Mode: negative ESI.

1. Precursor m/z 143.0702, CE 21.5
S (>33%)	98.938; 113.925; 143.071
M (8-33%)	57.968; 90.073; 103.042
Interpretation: Likely inorganic or metal-containing ion. A better scan would help confirm this. (p = 0.78) The spectrum may be mixed. RT 11.3 min.

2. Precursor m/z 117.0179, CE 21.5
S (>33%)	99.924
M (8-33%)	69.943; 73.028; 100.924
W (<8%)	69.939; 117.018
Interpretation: Likely inorganic or metal-containing ion. (p = 0.80) The spectrum may be mixed. RT 11.3 min.

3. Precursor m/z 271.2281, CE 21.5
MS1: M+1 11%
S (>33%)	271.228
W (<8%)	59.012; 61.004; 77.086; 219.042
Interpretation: Best ion formula, uncertain: C16H31O3-. A better scan would help confirm this. RT 11.3 min.

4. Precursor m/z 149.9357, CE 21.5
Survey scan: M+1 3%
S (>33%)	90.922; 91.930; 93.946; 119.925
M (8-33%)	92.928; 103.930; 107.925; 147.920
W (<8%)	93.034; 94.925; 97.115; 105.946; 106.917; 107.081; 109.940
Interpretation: Likely inorganic or metal-containing ion. (p = 0.80). RT 11.3 min.

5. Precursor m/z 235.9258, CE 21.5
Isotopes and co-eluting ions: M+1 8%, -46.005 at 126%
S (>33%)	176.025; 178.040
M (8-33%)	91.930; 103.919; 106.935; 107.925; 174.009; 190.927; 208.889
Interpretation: Likely inorganic or metal-containing ion. A better scan would help confirm this. (p = 0.78). RT 11.3 min.

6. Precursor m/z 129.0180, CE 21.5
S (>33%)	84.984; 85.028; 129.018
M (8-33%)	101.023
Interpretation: Likely inorganic or metal-containing ion. A better scan would help confirm this. (p = 0.78) The spectrum may be mixed. RT 11.3 min.

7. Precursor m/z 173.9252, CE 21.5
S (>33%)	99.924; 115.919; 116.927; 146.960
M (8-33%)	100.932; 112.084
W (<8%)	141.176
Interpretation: Likely inorganic or metal-containing ion. (p = 0.80). RT 11.3 min.

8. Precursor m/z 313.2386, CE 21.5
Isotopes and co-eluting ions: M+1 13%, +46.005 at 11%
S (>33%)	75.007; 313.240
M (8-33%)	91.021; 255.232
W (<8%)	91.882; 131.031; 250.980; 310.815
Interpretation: Likely formula C18H34O4 ([M-H]-, ion C18H33O4-). Some main peaks are unassigned, so the spectrum may be mixed. RT 11.3 min.

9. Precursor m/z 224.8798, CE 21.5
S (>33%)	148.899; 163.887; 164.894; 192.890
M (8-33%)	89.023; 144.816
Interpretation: Likely inorganic or metal-containing ion. (p = 0.80). RT 11.3 min.

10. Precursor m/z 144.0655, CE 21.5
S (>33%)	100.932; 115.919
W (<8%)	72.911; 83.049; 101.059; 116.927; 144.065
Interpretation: Likely inorganic or metal-containing ion. (p = 0.80). RT 11.3 min.

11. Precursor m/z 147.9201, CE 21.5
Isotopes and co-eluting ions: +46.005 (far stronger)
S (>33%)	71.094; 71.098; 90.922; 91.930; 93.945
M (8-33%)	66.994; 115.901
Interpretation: Likely inorganic or metal-containing ion. A better scan would help confirm this. (p = 0.78). RT 11.3 min.

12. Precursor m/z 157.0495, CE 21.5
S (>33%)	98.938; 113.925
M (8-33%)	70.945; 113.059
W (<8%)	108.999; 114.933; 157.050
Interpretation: Likely inorganic or metal-containing ion. (p = 0.80) The spectrum may be mixed. RT 11.3 min.

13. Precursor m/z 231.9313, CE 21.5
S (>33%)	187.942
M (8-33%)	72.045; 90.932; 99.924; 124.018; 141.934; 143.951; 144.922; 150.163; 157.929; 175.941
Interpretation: Likely inorganic or metal-containing ion. (p = 0.80). RT 11.3 min.

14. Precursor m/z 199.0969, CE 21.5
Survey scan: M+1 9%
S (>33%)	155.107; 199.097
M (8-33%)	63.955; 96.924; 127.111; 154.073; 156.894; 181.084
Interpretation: Best ion formula, uncertain: C10H15O4-. RT 11.3 min.

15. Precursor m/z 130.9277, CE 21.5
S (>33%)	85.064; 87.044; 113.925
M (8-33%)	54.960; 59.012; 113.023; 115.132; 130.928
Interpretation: Likely inorganic or metal-containing ion. (p = 0.80) The spectrum may be mixed. RT 11.3 min.

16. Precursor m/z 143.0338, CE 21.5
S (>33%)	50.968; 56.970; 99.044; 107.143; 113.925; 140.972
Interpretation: Likely inorganic or metal-containing ion. A better scan would help confirm this. (p = 0.78) The spectrum may be mixed. RT 11.3 min.

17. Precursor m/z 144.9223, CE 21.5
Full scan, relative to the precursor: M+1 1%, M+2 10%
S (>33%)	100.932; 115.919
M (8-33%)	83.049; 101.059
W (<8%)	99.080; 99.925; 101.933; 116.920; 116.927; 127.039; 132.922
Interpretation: Likely inorganic or metal-containing ion. (p = 0.80). RT 11.3 min.

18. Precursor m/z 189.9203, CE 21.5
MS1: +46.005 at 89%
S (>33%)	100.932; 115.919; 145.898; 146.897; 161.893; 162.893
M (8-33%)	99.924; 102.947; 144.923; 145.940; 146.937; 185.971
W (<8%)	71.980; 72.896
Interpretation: Likely inorganic or metal-containing ion. (p = 0.80). RT 11.3 min.

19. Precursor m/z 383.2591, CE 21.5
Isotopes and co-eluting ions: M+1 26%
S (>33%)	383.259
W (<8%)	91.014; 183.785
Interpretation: Best ion formula, uncertain: C25H35O3-. A better scan would help confirm this. RT 11.3 min.

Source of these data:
Organism or sample type: Solanum lycopersicum
Mass spectrometer: Thermo Q Exactive Plus Orbitrap
Sample metadata: extract: isopropanol/chloroform/methanol lipid extraction; strain: Moneymaker; method: C30 reversed phase, negative mode; material: roots; treatment: hypoxia (48 h waterlogging)
Dataset: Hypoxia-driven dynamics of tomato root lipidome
